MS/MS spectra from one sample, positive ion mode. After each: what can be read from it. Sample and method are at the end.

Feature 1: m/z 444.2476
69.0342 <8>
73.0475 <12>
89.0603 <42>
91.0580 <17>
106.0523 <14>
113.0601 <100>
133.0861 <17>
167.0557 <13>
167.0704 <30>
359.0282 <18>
Small ions: 113.0601 C6H9O2+, 89.0603 C4H9O2+, 69.0342 C4H5O+. Possible markers: 89.0603 (polyethylene glycol unit). No formula scored well. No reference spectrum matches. It comes off at 12.9 min.

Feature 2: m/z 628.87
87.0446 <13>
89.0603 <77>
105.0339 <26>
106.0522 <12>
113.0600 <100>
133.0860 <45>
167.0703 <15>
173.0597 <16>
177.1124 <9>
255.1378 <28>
Small ions: 113.0600 C6H9O2+, 89.0603 C4H9O2+, 87.0446 C4H7O2+. Possible markers: 89.0603 (polyethylene glycol unit). No formula scored well. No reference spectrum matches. It comes off at 12.9 min.

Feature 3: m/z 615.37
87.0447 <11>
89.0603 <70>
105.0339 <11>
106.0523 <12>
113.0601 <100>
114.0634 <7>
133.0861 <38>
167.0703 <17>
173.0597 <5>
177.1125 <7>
Small ions: 113.0601 C6H9O2+, 89.0603 C4H9O2+, 87.0447 C4H7O2+. Possible markers: 89.0603 (polyethylene glycol unit). No formula scored well. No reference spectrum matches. It comes off at 12.9 min.

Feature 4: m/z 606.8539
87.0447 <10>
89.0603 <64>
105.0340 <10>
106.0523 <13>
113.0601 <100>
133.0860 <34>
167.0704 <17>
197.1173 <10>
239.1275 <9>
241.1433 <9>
Small ions: 113.0601 C6H9O2+, 89.0603 C4H9O2+, 87.0447 C4H7O2+. Possible markers: 89.0603 (polyethylene glycol unit). No formula scored well. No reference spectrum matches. It comes off at 12.9 min.

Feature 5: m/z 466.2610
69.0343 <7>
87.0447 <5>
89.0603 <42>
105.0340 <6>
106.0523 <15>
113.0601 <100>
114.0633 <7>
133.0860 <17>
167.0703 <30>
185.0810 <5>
Small ions: 113.0601 C6H9O2+, 89.0603 C4H9O2+, 87.0447 C4H7O2+, 69.0343 C4H5O+. Possible markers: 89.0603 (polyethylene glycol unit). No formula scored well. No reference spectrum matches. It comes off at 12.9 min.

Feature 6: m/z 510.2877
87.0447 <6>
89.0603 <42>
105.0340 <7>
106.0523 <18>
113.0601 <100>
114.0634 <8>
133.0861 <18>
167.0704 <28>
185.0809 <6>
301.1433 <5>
Small ions: 113.0601 C6H9O2+, 89.0603 C4H9O2+, 87.0447 C4H7O2+. Possible markers: 89.0603 (polyethylene glycol unit). No formula scored well. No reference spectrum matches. It comes off at 12.9 min.

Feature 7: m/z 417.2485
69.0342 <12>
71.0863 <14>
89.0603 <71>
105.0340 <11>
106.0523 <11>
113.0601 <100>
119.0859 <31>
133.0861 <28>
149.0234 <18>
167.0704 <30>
Small ions: 119.0859 C9H11+, 113.0601 C6H9O2+, 89.0603 C4H9O2+, 71.0863 C5H11+, 69.0342 C4H5O+. Possible markers: 89.0603 (polyethylene glycol unit). No formula scored well. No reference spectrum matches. It comes off at 12.9 min.

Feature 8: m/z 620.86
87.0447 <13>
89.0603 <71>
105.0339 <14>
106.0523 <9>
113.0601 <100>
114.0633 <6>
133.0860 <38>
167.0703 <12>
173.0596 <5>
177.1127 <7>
Small ions: 113.0601 C6H9O2+, 89.0603 C4H9O2+, 87.0447 C4H7O2+. Possible markers: 89.0603 (polyethylene glycol unit). No formula scored well. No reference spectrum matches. It comes off at 12.9 min.

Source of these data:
Organism or sample type: Theonella swinhoei
MS platform: Q Exactive
Preparation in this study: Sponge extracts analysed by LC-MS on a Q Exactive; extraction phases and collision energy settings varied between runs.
Data set: Theonella swinhoei (white chemotype)
